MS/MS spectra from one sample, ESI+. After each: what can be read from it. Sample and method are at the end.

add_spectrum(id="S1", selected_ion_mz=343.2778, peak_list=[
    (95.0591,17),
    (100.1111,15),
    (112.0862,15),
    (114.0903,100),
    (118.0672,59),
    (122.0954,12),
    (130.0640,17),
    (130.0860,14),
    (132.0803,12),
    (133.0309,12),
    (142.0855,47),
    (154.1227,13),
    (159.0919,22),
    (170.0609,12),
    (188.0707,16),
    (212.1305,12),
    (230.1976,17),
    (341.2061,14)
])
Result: Ion formula probably C16H35N6O2+. A better scan would help confirm this. (p = 0.70). RT 5.0 min.
Peaks: 95.0591 C5H7N2+; 100.1111 C6H14N+; 112.0862 C5H10N3+; 114.0903 C6H12NO+; 122.0954 C8H12N+; 130.0640 C9H8N+; 130.0860 C6H12NO2+; 132.0803 C9H10N+; 142.0855 C7H12NO2+; 154.1227 C9H16NO+ loss of C7H19N5O; 159.0919 C10H11N2+ loss of C6H24N4O2; 170.0609 C11H8NO+ loss of C5H27N5O; 188.0707 C11H10NO2+ loss of C5H25N5; 230.1976 C10H24N5O+ loss of C6H11NO

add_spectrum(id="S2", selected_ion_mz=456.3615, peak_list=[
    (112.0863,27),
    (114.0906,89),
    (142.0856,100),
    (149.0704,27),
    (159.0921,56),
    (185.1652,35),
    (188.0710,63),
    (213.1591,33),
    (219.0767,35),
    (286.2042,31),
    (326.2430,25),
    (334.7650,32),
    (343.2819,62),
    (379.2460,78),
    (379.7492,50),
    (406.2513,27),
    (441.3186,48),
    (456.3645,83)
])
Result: No annotation. RT 5.0 min.

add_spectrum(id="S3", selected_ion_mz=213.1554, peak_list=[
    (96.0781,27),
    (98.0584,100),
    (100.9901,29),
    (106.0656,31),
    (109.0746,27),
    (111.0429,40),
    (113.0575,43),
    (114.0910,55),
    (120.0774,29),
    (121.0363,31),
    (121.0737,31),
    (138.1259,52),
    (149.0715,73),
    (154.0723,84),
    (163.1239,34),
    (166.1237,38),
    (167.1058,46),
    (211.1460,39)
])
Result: Unassigned. RT 5.1 min.

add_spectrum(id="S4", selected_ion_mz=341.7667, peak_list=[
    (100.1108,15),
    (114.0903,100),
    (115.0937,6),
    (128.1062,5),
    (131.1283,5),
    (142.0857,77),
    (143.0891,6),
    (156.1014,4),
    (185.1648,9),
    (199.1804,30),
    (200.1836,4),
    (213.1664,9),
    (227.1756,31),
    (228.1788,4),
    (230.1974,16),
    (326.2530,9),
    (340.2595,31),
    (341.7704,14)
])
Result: By mass alone: 131.1283 C5H15N4+, 100.1108 C6H14N+. RT 5.1 min.

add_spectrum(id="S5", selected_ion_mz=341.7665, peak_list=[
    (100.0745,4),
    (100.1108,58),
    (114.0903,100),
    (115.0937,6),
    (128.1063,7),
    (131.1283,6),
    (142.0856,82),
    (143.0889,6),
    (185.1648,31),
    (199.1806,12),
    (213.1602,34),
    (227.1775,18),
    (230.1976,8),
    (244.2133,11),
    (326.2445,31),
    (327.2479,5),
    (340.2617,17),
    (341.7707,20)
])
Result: By mass alone: 131.1283 C5H15N4+, 100.1108 C6H14N+. RT 5.3 min.

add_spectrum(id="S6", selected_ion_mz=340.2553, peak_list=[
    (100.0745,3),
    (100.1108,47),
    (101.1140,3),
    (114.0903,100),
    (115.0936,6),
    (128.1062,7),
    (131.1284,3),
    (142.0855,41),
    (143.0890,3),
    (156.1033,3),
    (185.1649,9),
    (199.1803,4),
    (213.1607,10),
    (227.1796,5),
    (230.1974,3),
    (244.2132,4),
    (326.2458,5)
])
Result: By mass alone: 100.1108 C6H14N+. Candidate ion formulas, none certain: C18H34N3O3+ 0.17. RT 5.3 min.

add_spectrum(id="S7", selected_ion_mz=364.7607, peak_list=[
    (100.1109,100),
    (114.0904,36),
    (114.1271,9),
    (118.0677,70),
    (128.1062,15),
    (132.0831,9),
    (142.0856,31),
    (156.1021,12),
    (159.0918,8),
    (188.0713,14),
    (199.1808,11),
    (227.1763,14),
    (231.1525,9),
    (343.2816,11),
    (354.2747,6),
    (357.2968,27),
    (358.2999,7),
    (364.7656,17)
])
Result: By mass alone: 114.1271 C7H16N+, 100.1109 C6H14N+. RT 5.6 min.

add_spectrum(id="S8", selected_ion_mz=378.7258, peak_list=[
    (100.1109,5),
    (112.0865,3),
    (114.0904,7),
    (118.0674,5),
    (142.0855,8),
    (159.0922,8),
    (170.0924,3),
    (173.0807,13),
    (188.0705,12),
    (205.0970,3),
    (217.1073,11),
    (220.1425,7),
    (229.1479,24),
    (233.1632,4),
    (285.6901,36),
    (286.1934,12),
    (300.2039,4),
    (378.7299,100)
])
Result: By mass alone: 100.1109 C6H14N+. RT 5.7 min.

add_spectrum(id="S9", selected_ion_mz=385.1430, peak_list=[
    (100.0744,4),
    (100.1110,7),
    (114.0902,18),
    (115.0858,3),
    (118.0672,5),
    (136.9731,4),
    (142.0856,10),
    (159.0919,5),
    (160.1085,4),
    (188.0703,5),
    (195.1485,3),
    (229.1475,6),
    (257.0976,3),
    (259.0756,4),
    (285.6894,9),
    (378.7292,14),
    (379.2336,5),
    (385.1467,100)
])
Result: Composition C16H26NaO9+; not identified further. This ion alone may not settle the call. RT 5.7 min.

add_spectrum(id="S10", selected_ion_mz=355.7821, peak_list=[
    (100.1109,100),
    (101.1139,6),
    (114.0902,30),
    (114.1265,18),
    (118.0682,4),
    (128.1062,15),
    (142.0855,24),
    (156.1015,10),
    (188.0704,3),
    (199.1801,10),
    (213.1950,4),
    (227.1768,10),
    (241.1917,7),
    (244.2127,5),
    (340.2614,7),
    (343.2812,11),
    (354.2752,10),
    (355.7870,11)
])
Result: By mass alone: 114.1265 C7H16N+, 100.1109 C6H14N+. RT 5.7 min.

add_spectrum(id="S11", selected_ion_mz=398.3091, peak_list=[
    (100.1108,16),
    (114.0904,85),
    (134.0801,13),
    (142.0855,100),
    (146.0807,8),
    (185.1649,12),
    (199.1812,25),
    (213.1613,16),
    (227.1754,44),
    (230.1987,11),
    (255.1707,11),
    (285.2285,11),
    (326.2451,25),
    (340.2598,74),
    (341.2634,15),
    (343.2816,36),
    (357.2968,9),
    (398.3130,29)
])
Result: By mass alone: 134.0801 C5H12NO3+, 100.1108 C6H14N+. RT 6.1 min.

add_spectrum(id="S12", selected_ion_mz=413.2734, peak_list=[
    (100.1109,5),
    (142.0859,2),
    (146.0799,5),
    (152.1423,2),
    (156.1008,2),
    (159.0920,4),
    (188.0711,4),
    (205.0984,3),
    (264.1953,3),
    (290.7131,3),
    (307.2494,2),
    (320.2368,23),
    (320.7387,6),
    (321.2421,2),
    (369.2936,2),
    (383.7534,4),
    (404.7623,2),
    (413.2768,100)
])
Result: By mass alone: 146.0799 C6H12NO3+, 100.1109 C6H14N+. RT 6.5 min.

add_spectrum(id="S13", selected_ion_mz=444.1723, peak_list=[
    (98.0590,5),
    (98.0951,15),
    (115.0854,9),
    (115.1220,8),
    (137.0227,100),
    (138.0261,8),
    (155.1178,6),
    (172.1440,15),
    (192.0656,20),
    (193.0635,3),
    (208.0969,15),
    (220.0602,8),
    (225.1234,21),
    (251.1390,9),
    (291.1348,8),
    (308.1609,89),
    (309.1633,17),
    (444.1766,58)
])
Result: Likely Photobactin, CC1OC(c2cccc(O)c2O)=NC1C(=O)NCCCCNC(=O)c1cccc(O)c1O (C22H25N3O7, [M+H]+). Likely class: Benzene and substituted derivatives. (p = 0.76). RT 6.9 min.
Peaks: 98.0590 C5H8NO+; 98.0951 C6H12N+; 115.0854 C5H11N2O+; 115.1220 C6H15N2+; 137.0227 C7H5O3+; 155.1178 C8H15N2O+; 172.1440 C8H18N3O+; 192.0656 C10H10NO3+; 208.0969 C11H14NO3+; 220.0602 C11H10NO4+; 444.1766 C22H26N3O7+ (precursor)
Ranked candidates for C22H25N3O7 [M+H]+: Photobactin, CC1OC(c2cccc(O)c2O)=NC1C(=O)NCCCCNC(=O)c1cccc(O)c1O: 76%; other: 24%

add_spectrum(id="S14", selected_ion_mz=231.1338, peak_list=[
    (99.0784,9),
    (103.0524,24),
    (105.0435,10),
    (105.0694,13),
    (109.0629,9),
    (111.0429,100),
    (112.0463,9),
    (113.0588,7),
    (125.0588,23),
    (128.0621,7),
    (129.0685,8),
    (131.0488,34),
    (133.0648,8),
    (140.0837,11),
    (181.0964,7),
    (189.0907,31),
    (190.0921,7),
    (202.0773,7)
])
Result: Likely formula C15H18O2 ([M+H]+, ion C15H19O2+). (p = 0.72). RT 7.7 min.
Peaks: 99.0784 C6H11O+ loss of C9H8O; 103.0524 C8H7+ loss of C7H12O2; 105.0694 C8H9+ loss of C7H10O2; 109.0629 C7H9O+ loss of C8H10O; 111.0429 C6H7O2+ loss of C9H12; 113.0588 C6H9O2+ loss of C9H10; 125.0588 C7H9O2+ loss of C8H10; 129.0685 C10H9+ loss of C5H10O2; 131.0488 C9H7O+ loss of C6H12O; 133.0648 C9H9O+ loss of C6H10O; 189.0907 C12H13O2+ loss of C3H6

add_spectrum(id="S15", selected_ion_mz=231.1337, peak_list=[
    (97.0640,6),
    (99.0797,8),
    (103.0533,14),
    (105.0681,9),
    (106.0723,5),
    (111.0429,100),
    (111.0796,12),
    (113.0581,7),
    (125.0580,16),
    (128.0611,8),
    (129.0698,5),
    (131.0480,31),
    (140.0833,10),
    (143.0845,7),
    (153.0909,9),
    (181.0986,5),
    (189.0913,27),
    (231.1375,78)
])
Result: Likely formula C15H18O2 ([M+H]+, ion C15H19O2+). (p = 0.72). RT 7.7 min.
Peaks: 97.0640 C6H9O+ loss of C9H10O; 99.0797 C6H11O+ loss of C9H8O; 103.0533 C8H7+ loss of C7H12O2; 105.0681 C8H9+ loss of C7H10O2; 111.0429 C6H7O2+ loss of C9H12; 111.0796 C7H11O+ loss of C8H8O; 113.0581 C6H9O2+ loss of C9H10; 125.0580 C7H9O2+ loss of C8H10; 129.0698 C10H9+ loss of C5H10O2; 131.0480 C9H7O+ loss of C6H12O; 143.0845 C11H11+ loss of C4H8O2; 153.0909 C9H13O2+ loss of C6H6; 181.0986 C14H13+ loss of CH6O2; 189.0913 C12H13O2+ loss of C3H6; 231.1375 C15H19O2+ (precursor)

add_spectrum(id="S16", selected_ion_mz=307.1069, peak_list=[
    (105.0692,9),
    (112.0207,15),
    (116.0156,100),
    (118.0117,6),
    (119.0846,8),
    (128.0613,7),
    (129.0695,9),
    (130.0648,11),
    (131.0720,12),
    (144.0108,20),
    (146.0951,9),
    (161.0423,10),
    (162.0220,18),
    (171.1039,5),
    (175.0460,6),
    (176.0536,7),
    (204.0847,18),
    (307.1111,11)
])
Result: Candidate ion formulas, none certain: C15H19N2O3S+ 0.09. RT 7.7 min.

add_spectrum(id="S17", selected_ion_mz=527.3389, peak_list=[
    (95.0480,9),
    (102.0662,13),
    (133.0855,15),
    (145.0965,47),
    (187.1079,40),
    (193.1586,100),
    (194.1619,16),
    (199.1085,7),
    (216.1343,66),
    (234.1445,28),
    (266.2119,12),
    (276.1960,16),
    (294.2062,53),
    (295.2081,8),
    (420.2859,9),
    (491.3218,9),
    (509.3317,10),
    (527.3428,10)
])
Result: Precursor loses H2O to 509.3317. Candidate ion formulas, none certain: C26H47N4O7+ 0.19. RT 8.0 min.

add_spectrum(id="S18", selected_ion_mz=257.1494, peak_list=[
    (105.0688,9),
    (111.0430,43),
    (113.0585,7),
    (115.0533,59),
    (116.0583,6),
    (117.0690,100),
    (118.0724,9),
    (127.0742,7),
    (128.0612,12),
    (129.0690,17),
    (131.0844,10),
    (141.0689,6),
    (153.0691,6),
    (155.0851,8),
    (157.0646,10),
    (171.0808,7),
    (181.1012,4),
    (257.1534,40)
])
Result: Candidate ion formulas, none certain: C17H21O2+ 0.26. RT 8.4 min.

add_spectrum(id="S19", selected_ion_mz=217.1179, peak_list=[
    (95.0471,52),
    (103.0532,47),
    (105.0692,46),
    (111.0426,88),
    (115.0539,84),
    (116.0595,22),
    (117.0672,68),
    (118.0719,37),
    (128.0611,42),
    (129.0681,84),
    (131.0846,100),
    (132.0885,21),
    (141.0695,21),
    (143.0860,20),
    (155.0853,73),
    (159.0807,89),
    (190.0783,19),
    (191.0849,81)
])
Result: Likely formula C14H16O2 ([M+H]+, ion C14H17O2+). (p = 0.75). RT 8.5 min.
Peaks: 95.0471 C6H7O+ loss of C8H10O; 103.0532 C8H7+ loss of C6H10O2; 105.0692 C8H9+ loss of C6H8O2; 111.0426 C6H7O2+ loss of C8H10; 115.0539 C9H7+ loss of C5H10O2; 129.0681 C10H9+ loss of C4H8O2; 131.0846 C10H11+ loss of C4H6O2; 141.0695 C11H9+ loss of C3H8O2; 143.0860 C11H11+ loss of C3H6O2; 155.0853 C12H11+ loss of C2H6O2; 159.0807 C11H11O+ loss of C3H6O

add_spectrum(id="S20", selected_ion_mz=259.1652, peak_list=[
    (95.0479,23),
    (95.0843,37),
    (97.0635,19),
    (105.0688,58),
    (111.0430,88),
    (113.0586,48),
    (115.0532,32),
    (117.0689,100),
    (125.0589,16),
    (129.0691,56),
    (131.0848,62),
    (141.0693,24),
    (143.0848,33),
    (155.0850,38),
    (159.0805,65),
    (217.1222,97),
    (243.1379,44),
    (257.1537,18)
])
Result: Ion formula probably C17H23O2+. This spectrum alone may not be enough to confirm it. (p = 0.64). RT 8.5 min.
Peaks: 95.0479 C6H7O+ loss of C11H16O; 95.0843 C7H11+ loss of C10H12O2; 97.0635 C6H9O+ loss of C11H14O; 105.0688 C8H9+ loss of C9H14O2; 111.0430 C6H7O2+ loss of C11H16; 113.0586 C6H9O2+ loss of C11H14; 115.0532 C9H7+ loss of C8H16O2; 117.0689 C9H9+ loss of C8H14O2; 125.0589 C7H9O2+ loss of C10H14; 129.0691 C10H9+ loss of C7H14O2; 131.0848 C10H11+ loss of C7H12O2; 141.0693 C11H9+ loss of C6H14O2; 143.0848 C11H11+ loss of C6H12O2; 155.0850 C12H11+ loss of C5H12O2; 159.0805 C11H11O+ loss of C6H12O; 217.1222 C14H17O2+ loss of C3H6; 243.1379 C16H19O2+ loss of CH4

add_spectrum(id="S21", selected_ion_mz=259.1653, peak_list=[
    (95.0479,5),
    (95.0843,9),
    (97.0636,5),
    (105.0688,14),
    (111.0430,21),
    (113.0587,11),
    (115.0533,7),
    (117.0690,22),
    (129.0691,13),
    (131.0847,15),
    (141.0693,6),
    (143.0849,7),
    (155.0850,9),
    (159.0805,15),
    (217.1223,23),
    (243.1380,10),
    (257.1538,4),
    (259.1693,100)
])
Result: Ion formula probably C17H23O2+. This spectrum alone may not be enough to confirm it. (p = 0.65). RT 8.6 min.
Peaks: 95.0479 C6H7O+ loss of C11H16O; 95.0843 C7H11+ loss of C10H12O2; 97.0636 C6H9O+ loss of C11H14O; 105.0688 C8H9+ loss of C9H14O2; 111.0430 C6H7O2+ loss of C11H16; 113.0587 C6H9O2+ loss of C11H14; 115.0533 C9H7+ loss of C8H16O2; 117.0690 C9H9+ loss of C8H14O2; 129.0691 C10H9+ loss of C7H14O2; 131.0847 C10H11+ loss of C7H12O2; 141.0693 C11H9+ loss of C6H14O2; 143.0849 C11H11+ loss of C6H12O2; 155.0850 C12H11+ loss of C5H12O2; 159.0805 C11H11O+ loss of C6H12O; 217.1223 C14H17O2+ loss of C3H6; 243.1380 C16H19O2+ loss of CH4; 259.1693 C17H23O2+ (precursor)

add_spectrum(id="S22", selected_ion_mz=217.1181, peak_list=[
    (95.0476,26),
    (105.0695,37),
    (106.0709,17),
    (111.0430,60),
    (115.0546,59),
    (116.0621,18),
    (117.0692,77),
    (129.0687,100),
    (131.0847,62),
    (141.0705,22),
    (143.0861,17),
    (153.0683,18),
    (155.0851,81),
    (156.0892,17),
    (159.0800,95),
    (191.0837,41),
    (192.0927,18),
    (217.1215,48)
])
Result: Likely formula C14H16O2 ([M+H]+, ion C14H17O2+). (p = 0.75). RT 8.7 min.
Peaks: 95.0476 C6H7O+ loss of C8H10O; 105.0695 C8H9+ loss of C6H8O2; 111.0430 C6H7O2+ loss of C8H10; 115.0546 C9H7+ loss of C5H10O2; 117.0692 C9H9+ loss of C5H8O2; 129.0687 C10H9+ loss of C4H8O2; 131.0847 C10H11+ loss of C4H6O2; 141.0705 C11H9+ loss of C3H8O2; 143.0861 C11H11+ loss of C3H6O2; 153.0683 C12H9+ loss of C2H8O2; 155.0851 C12H11+ loss of C2H6O2; 159.0800 C11H11O+ loss of C3H6O; 217.1215 C14H17O2+ (precursor)

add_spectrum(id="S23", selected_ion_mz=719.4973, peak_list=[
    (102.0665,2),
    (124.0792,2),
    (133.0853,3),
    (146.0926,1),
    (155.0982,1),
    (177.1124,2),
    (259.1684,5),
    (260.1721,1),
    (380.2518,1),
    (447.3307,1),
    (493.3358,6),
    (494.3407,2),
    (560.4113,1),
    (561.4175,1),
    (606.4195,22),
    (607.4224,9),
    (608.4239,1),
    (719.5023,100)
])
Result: Likely formula C36H68N6O7 ([M+Na]+, ion C36H68N6NaO7+). Likely class: Carboxylic acids and derivatives. This ion alone may not settle the call. (p = 0.86). RT 8.7 min.
Peaks: 102.0665 C3H8N3O+; 719.5023 C36H68N6NaO7+ (precursor)

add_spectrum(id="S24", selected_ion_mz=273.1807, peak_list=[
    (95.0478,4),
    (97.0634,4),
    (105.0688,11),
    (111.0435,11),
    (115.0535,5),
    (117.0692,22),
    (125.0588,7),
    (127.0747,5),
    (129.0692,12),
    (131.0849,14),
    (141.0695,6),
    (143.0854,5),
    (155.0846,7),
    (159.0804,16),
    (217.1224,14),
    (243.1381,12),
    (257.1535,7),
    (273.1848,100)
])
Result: Candidate ion formulas, none certain: C18H25O2+ 0.32. RT 9.0 min.

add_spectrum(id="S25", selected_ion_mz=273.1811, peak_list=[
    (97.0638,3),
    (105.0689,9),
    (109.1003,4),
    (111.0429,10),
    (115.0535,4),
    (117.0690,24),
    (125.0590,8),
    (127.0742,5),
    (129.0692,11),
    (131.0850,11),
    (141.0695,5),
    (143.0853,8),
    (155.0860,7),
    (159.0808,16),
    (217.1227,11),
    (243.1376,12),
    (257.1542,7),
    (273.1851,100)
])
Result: Candidate ion formulas, none certain: C18H25O2+ 0.38. RT 9.0 min.

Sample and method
Organism: Photorhabdus or Xenorhabdus
MS platform: impact
Study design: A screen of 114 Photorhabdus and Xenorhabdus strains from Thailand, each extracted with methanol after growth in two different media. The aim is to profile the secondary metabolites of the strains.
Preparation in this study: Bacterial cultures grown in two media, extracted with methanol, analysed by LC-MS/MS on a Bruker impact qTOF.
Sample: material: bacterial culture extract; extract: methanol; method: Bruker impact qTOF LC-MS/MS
Data set: PhotoXeno Thai screen
Keywords: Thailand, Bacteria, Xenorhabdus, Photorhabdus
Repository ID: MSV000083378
